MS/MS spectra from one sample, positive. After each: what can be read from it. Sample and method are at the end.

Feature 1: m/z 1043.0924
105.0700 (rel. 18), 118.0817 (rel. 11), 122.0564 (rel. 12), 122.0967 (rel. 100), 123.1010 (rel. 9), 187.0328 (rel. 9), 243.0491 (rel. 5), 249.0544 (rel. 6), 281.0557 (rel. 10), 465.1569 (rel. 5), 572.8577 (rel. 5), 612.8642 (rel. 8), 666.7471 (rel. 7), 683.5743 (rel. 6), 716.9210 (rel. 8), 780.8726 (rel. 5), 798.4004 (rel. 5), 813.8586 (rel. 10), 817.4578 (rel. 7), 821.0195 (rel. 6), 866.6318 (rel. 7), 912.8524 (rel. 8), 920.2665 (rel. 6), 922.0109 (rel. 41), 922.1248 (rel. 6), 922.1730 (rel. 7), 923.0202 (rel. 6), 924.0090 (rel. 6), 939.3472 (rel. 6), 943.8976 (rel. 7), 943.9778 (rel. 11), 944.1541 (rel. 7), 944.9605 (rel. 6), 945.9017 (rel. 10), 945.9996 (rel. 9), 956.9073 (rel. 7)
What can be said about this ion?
Low-mass fragments fit 122.0967 C8H12N+, 105.0700 C8H9+. tR 63 s.

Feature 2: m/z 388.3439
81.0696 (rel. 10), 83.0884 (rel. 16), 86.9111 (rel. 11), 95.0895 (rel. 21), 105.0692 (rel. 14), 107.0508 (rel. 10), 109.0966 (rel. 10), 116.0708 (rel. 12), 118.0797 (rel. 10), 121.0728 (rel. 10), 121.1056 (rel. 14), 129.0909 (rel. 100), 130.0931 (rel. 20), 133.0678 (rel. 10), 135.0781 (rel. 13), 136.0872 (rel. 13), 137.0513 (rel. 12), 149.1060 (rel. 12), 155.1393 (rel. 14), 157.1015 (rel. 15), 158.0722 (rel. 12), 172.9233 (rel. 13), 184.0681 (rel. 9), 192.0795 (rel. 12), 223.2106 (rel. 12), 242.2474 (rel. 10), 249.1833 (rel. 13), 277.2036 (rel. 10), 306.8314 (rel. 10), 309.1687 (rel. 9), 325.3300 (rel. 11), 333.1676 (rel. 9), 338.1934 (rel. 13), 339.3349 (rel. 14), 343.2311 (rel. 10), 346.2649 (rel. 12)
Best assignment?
Low-mass fragments fit 157.1015 C12H13+, 116.0708 C5H10NO2+, 105.0692 C8H9+, 81.0696 C6H9+. Tentative formulas, best first: C22H46NO4+, score 0.17. tR 419 s.

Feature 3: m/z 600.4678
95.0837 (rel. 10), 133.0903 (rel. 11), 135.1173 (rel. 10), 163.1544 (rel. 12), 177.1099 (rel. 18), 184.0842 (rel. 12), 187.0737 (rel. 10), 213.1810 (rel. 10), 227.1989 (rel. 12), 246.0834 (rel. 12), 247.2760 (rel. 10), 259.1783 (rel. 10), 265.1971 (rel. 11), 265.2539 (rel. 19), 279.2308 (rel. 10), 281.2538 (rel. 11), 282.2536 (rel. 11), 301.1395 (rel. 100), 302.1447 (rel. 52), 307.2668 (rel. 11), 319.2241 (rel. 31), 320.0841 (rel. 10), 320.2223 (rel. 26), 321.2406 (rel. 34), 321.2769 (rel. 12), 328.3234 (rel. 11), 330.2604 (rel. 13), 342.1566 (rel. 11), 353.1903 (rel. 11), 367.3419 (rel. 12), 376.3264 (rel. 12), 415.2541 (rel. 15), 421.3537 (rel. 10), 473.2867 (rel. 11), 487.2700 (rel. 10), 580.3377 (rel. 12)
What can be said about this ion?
The ion is C30H66NO10+. A better scan would help confirm this. tR 451 s.

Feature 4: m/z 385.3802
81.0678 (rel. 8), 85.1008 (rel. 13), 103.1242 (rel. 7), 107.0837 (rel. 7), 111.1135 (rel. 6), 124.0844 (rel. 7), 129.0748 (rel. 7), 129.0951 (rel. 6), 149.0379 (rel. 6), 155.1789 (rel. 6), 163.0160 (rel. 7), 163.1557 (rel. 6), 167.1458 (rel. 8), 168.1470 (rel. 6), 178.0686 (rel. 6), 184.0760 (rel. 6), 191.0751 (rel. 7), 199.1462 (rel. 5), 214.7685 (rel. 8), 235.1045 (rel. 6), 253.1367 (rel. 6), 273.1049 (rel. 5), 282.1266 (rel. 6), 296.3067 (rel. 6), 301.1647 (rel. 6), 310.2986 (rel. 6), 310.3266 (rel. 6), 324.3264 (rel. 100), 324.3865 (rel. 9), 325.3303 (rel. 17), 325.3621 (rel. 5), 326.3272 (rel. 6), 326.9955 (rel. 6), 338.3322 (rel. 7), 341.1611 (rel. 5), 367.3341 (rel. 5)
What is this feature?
Low-mass fragments fit 163.1557 C6H19N4O+, 155.1789 C11H23+, 85.1008 C6H13+. tR 455 s.

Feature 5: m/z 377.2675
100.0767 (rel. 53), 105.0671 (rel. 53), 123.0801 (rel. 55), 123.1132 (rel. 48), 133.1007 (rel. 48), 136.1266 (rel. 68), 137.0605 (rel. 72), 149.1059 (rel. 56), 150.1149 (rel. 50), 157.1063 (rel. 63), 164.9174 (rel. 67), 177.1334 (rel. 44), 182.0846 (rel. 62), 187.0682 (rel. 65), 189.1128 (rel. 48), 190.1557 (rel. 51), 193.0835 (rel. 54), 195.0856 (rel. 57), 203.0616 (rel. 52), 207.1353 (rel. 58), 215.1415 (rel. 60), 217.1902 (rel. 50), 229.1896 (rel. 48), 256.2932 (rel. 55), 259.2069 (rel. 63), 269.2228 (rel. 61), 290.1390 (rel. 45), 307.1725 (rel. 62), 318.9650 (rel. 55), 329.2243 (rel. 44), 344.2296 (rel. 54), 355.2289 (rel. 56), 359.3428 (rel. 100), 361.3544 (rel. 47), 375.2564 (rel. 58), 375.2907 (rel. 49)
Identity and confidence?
Tentative composition C23H37O4+. Much of the strong signal is not assigned to this ion. tR 481 s.

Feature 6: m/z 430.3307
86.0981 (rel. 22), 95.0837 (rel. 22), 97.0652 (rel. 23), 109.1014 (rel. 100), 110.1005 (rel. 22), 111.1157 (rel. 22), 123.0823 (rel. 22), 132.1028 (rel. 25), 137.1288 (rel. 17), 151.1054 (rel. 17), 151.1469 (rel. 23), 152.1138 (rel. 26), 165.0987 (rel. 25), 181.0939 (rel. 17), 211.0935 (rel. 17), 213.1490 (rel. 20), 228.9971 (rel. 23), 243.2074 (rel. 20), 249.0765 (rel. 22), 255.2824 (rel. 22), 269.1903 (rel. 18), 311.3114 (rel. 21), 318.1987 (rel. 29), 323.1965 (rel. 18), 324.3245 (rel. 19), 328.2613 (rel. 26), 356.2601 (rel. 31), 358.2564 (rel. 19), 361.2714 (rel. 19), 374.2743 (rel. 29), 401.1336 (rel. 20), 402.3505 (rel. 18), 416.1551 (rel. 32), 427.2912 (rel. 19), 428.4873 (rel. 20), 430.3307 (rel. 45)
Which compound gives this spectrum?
Tentative composition C27H44NO3+. Much of the strong signal is not assigned to this ion. tR 602 s.

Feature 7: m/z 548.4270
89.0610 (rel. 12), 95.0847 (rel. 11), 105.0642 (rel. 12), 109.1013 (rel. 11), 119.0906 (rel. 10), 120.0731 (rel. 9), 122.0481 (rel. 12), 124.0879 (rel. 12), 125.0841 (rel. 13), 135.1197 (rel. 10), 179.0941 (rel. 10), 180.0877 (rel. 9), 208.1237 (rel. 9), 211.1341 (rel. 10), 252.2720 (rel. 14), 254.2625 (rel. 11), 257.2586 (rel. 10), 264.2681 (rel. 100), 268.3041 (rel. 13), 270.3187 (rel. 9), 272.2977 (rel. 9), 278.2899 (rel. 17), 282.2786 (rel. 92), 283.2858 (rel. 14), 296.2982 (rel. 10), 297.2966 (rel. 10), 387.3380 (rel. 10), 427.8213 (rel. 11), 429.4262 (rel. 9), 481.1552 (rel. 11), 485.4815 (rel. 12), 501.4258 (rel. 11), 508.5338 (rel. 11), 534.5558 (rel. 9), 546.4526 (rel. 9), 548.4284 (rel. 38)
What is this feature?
Low-mass fragments fit 109.1013 C8H13+, 95.0847 C7H11+. tR 636 s.

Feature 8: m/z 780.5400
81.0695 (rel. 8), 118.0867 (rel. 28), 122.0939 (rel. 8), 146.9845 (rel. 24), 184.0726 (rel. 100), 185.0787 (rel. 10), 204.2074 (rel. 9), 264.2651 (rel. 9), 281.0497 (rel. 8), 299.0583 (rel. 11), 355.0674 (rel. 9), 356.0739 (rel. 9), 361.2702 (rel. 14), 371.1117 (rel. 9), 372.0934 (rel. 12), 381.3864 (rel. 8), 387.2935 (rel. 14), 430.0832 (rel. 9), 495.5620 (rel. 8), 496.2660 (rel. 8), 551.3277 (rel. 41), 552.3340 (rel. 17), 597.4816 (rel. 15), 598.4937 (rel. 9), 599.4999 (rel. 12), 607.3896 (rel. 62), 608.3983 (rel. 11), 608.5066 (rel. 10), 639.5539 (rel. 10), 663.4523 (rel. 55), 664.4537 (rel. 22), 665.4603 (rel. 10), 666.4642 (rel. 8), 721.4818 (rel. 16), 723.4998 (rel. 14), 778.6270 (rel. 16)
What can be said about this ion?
Low-mass fragments fit 118.0867 C5H12NO2+, 81.0695 C6H9+. tR 645 s.

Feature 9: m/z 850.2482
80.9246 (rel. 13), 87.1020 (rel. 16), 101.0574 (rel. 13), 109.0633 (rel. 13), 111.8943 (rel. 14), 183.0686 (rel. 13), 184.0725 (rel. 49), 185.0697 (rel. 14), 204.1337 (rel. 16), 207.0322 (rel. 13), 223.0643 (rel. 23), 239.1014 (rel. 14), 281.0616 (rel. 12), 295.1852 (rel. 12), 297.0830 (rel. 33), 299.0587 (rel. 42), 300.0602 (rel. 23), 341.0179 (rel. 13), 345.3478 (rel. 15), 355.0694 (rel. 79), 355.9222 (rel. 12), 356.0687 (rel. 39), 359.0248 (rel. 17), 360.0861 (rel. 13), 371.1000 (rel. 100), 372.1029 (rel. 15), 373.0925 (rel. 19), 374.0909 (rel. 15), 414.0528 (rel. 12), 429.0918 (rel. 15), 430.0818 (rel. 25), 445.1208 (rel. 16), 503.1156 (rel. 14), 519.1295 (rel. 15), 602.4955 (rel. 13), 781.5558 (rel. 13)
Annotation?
Reads as siloxane background ion. A better scan would help confirm this. tR 705 s.

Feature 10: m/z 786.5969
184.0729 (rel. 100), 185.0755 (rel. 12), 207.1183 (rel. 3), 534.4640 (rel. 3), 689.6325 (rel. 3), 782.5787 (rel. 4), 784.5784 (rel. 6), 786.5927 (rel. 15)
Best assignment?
The ion is C44H85NO8P+. A better scan would help confirm this. tR 730 s.
Peaks: 786.5927 = C44H85NO8P+ precursor; 184.0729 = C5H15NO4P+

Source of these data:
Study organism: Pseudomonas aeruginosa group
Mass spectrometer: maXis
Material: sputum culture in artificial CF medium
Setting: pH 7.5
Health: cystic fibrosis
Dataset: WinCF pH Experiments
Keywords: cystic fibrosis
Accession: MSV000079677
